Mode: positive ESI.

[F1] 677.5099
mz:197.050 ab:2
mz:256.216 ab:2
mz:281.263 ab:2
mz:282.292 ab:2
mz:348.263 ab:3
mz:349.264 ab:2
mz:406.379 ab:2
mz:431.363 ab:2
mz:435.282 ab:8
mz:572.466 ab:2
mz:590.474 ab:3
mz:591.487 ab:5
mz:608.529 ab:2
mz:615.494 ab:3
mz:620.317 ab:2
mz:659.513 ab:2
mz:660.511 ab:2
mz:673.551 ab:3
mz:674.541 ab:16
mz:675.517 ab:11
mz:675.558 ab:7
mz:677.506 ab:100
Best ion formula, uncertain: C37H70N2NaO7+. This ion alone may not settle the call. tR 13.2 min.

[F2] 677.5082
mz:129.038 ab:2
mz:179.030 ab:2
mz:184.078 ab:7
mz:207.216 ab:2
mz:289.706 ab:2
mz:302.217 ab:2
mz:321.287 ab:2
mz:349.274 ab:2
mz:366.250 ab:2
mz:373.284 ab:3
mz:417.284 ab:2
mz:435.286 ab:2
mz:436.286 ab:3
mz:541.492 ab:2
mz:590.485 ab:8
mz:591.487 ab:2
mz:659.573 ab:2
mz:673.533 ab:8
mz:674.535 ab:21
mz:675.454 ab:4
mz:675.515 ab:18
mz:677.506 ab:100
Best ion formula, uncertain: C37H70N2NaO7+. This ion alone may not settle the call. tR 13.2 min.

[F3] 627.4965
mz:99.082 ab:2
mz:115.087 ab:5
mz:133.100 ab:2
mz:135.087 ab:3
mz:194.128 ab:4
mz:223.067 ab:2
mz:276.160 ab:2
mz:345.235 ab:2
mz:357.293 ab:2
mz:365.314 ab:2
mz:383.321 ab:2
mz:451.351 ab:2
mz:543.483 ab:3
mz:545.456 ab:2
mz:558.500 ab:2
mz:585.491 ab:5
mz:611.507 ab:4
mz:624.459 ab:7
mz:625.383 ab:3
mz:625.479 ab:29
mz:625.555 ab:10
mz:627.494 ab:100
Best ion formula, uncertain: C40H67O5+. This scan alone may not settle the call. tR 13.2 min.

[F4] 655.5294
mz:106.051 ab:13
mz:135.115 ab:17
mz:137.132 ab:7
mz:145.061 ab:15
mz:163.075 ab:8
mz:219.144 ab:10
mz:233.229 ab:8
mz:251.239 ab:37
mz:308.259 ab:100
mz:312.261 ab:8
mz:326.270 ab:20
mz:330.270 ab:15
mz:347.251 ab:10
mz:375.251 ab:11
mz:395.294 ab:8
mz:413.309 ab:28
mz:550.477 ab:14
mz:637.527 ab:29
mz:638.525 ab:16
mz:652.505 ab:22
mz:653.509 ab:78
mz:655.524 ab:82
The ion is C37H71N2O7+. This scan alone may not settle the call. tR 13.2 min.

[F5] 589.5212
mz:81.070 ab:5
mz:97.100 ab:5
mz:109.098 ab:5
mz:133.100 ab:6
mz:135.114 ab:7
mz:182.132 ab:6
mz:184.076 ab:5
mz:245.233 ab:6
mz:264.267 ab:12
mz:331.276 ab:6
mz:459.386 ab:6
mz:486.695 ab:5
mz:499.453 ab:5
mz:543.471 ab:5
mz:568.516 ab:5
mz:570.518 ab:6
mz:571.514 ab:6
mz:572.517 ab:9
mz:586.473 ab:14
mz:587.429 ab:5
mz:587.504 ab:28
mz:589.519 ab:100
Best ion formula, uncertain: C38H69O4+. tR 13.1 min.

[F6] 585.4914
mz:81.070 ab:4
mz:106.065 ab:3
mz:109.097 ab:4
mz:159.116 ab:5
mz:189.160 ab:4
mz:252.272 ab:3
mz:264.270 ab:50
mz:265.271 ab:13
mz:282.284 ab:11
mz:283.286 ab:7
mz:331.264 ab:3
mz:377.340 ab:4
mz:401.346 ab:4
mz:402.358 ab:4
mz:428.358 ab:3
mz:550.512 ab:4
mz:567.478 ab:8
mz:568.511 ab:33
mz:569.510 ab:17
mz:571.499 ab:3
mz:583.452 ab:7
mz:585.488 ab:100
Best ion formula, uncertain: C38H65O4+. This scan alone may not settle the call. Some main peaks are unassigned, so the spectrum may be mixed. tR 13.3 min.

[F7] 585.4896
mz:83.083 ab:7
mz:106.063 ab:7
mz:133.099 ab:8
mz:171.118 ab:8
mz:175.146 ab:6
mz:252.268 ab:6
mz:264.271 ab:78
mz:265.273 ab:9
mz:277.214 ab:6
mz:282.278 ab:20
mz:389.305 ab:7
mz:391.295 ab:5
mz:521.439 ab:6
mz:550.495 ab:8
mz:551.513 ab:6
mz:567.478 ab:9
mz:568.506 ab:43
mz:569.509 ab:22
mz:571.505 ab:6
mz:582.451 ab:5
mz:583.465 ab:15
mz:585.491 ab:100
Best ion formula, uncertain: C38H65O4+. Some main peaks are unassigned, so the spectrum may be mixed. tR 13.2 min.

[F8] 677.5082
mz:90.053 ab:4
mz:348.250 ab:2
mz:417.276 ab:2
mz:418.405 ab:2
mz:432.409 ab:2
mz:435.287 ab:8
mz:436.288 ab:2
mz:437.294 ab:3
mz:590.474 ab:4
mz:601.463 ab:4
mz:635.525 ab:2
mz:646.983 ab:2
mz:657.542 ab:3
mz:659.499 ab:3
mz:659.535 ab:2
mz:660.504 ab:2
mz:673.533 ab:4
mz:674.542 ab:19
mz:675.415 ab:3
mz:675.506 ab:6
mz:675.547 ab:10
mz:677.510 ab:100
Best ion formula, uncertain: C37H70N2NaO7+. This ion alone may not settle the call. tR 13.3 min.

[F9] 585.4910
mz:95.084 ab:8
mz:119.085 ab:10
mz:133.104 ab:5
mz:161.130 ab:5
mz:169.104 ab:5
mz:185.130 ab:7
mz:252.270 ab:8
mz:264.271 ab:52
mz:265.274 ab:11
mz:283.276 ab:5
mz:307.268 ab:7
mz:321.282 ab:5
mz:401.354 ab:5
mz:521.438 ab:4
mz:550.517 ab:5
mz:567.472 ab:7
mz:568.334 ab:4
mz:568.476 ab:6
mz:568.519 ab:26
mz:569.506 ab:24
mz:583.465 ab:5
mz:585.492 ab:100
By mass alone: 119.085 C9H11+. tR 13.3 min.

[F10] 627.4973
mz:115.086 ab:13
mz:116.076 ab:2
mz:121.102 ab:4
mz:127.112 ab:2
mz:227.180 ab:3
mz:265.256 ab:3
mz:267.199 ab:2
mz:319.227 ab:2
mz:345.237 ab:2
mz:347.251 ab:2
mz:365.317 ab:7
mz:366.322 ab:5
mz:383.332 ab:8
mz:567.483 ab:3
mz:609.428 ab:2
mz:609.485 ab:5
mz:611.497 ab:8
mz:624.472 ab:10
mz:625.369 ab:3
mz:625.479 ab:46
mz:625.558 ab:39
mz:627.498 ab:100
Best ion formula, uncertain: C40H67O5+. This scan alone may not settle the call. tR 13.1 min.

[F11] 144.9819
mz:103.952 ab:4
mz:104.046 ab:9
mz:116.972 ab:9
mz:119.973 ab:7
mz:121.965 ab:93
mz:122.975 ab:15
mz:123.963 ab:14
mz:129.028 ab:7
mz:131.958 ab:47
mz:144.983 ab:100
Reads as inorganic or metal-containing ion. tR 13.2 min.

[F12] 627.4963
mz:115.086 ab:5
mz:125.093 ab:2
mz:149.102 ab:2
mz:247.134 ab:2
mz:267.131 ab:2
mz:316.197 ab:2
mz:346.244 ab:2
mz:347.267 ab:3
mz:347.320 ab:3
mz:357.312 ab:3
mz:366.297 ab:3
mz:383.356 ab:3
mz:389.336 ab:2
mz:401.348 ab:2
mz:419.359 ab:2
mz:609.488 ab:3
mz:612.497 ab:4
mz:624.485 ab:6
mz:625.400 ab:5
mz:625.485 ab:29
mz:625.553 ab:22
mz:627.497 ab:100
Best ion formula, uncertain: C40H67O5+. This scan alone may not settle the call. tR 13.2 min.

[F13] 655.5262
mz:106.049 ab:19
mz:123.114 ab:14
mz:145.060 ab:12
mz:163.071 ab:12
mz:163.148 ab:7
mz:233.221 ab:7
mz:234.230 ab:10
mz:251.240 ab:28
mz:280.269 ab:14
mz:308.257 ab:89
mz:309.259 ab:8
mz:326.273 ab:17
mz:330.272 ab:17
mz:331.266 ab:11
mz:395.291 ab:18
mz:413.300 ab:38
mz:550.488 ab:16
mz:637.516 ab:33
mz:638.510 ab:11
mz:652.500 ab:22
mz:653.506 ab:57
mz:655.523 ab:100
The ion is C37H71N2O7+. This scan alone may not settle the call. tR 13.2 min.

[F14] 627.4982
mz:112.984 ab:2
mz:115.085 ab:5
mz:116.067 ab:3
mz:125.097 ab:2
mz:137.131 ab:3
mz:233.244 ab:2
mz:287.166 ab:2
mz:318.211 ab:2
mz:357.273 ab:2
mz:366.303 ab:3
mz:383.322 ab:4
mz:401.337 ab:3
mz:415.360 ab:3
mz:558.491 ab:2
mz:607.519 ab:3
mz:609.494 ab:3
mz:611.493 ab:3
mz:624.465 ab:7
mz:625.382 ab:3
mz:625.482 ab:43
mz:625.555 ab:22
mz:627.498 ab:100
Best ion formula, uncertain: C40H67O5+. This scan alone may not settle the call. tR 13.2 min.

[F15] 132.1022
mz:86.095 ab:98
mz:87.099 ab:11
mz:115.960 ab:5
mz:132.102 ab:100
The ion is C6H14NO2+. This scan alone may not settle the call. tR 13.1 min.

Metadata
Sample origin: Mus musculus
Instrument: maXis
Sample: strain: C57Bl/6; method: reverse phase C18, ESI positive, maXis Impact HD; antibiotics: none; treatment: high-fat diet; health: obese no IgA; time: 6 months; genotype: Iga knockout; material: feces; extract: ethanol-water (9:1)
Data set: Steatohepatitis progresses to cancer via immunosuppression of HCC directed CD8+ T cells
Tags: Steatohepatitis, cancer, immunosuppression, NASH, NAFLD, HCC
